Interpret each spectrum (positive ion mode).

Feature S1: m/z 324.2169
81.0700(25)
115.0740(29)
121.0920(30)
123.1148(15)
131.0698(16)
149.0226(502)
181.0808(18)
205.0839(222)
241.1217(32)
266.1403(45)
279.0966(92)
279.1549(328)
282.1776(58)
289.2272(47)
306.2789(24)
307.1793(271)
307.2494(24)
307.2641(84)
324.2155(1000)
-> Best ion formula, uncertain: C18H30NO4+. A better scan would help confirm this. RT 2.6 min.

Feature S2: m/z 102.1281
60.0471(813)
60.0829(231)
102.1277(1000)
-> Best ion formula, uncertain: C6H16N+. RT 2.6 min.

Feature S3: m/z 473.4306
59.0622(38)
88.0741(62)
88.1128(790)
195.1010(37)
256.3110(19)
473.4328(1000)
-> By mass alone: 88.1128 C5H14N+. Tentative formulas, best first: C27H57N2O4+ (57% of fragment height). RT 3.1 min.

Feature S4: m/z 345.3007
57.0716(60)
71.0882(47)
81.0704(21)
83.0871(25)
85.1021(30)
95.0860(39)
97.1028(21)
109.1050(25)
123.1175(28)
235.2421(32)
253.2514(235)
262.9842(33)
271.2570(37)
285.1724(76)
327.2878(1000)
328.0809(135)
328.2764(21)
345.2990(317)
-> Tentatively the lipid MG 17:0 (C20H40O4, [M+H]+). A better scan would help confirm this. RT 3.1 min.
Peak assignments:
  345.2990 precursor
  327.2878 C20H39O3+ loss of H2O
  253.2514 C17H33O+ loss of C3H8O3

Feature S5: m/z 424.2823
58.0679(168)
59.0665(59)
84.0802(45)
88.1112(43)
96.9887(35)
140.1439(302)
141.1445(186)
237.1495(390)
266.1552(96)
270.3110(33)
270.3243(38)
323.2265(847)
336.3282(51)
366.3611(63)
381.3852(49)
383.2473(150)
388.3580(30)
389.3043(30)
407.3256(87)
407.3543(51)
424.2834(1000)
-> By mass alone: 140.1439 C9H18N+, 88.1112 C5H14N+, 84.0802 C5H10N+. RT 3.3 min.

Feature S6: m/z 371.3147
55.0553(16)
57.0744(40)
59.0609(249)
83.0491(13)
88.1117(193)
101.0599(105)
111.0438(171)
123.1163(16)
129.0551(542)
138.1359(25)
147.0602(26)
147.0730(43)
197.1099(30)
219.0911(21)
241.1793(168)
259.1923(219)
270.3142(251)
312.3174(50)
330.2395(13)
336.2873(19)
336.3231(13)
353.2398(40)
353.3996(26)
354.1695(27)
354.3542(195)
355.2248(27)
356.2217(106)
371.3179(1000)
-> C22H43O4+; most likely C22H42O4 as [M+H]+. No structure assigned. RT 3.4 min.

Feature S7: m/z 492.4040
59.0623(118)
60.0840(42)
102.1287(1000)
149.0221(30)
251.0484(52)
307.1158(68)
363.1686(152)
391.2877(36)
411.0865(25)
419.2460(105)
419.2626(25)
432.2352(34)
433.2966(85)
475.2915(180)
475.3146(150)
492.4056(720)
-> Best ion formula, uncertain: C30H54NO4+. A better scan would help confirm this. RT 3.6 min.

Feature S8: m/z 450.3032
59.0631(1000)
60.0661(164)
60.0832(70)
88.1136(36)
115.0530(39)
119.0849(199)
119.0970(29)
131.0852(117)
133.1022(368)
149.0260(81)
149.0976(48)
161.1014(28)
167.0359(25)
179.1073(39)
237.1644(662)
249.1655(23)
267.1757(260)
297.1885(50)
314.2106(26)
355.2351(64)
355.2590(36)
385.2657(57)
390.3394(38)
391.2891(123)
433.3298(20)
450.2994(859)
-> By mass alone: 131.0852 C10H11+, 119.0849 C9H11+. RT 3.7 min.

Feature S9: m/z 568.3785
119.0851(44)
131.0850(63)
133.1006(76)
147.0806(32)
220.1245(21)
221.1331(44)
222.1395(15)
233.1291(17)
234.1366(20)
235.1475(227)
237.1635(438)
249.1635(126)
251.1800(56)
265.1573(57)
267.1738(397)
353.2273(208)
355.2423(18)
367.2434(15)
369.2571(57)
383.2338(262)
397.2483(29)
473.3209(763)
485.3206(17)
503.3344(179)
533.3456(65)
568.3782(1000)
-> By mass alone: 133.1006 C10H13+, 131.0850 C10H11+, 119.0851 C9H11+. RT 3.9 min.

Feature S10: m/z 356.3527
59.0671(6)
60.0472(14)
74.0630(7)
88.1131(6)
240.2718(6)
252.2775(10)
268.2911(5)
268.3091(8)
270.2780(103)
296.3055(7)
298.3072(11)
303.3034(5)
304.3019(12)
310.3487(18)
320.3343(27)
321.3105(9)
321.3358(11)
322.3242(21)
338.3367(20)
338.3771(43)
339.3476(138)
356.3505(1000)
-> Best ion formula, uncertain: C22H46NO2+. RT 4.4 min.
Possible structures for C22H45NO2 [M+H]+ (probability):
  3-hydroxyheptadecanoyl amylamine, CCCCCCCCCCCCCCC(O)CC(=O)NCCCCC, p=0.09
  6-(hexadecylamino)hexanoic acid, CCCCCCCCCCCCCCCCNCCCCCC(=O)O, p=0.05
  2-(hexadecylamino)-4-methylpentanoic acid, CCCCCCCCCCCCCCCCNC(CC(C)C)C(=O)O, p=0.04
  not listed, p=0.82
Peak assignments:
  356.3505 precursor
  310.3487 C21H44N+ loss of CH2O2
  270.2780 C17H36NO+ loss of C5H10O
  88.1131 C5H14N+

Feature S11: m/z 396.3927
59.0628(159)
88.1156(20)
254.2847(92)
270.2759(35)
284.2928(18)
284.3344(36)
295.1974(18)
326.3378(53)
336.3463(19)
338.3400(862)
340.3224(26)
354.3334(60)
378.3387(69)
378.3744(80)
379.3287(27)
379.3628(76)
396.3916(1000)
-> Tentative formulas, best first: C24H50N3O+ (34% of fragment height). RT 4.4 min.

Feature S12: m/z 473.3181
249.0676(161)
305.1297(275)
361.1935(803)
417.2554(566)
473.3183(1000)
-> Best ion formula, uncertain: C29H46O3P+. Likely class: Benzene and substituted derivatives. RT 4.7 min.
Possible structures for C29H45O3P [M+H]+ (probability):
  CC(C)(C)c1ccc(OP(C)(=O)Oc2ccc(C(C)(C)C)cc2C(C)(C)C)c(C(C)(C)C)c1, p=0.30
  bis(2,4-ditert-butylphenyl) methyl phosphite, COP(Oc1ccc(C(C)(C)C)cc1C(C)(C)C)Oc1ccc(C(C)(C)C)cc1C(C)(C)C, p=0.11
  Cc1cc(C(C)(C)C)c(OP(O)Oc2ccc(C(C)(C)C)cc2C(C)(C)C)c(C(C)(C)C)c1, p=0.04
  Cc1cc(C(C)(C)C)cc(C(C)(C)C)c1OP(O)Oc1ccc(C(C)(C)C)cc1C(C)(C)C, p=0.03
  not listed, p=0.52
Peak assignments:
  473.3183 precursor
  417.2554 C25H38O3P+ loss of C4H8
  361.1935 C21H30O3P+
  305.1297 C17H22O3P+
  249.0676 C13H14O3P+

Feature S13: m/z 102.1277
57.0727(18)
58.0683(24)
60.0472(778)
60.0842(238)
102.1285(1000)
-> Best ion formula, uncertain: C6H16N+. RT 5.0 min.

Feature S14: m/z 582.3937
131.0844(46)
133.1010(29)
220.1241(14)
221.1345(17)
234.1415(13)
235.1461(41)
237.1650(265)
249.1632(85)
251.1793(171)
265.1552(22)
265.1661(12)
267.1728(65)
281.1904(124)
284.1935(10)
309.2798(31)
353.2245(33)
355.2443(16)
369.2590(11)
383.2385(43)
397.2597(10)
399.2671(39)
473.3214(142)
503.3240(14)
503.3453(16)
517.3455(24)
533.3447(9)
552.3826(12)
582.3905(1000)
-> By mass alone: 133.1010 C10H13+. Tentative formulas, best first: C31H56N3O5S+ (97% of fragment height). RT 5.0 min.

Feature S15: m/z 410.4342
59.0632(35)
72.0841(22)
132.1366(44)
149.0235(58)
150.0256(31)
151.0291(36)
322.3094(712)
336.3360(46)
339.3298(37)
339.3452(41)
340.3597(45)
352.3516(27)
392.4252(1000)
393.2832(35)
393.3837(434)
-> Best ion formula, uncertain: C27H56NO+. A better scan would help confirm this. RT 5.4 min.

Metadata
Species: Mus musculus
This injection: material: sciatic nerve; time: 24 weeks of age; strain: C57BL/6; treatment: high-fat diet, diet reversed to control
Project: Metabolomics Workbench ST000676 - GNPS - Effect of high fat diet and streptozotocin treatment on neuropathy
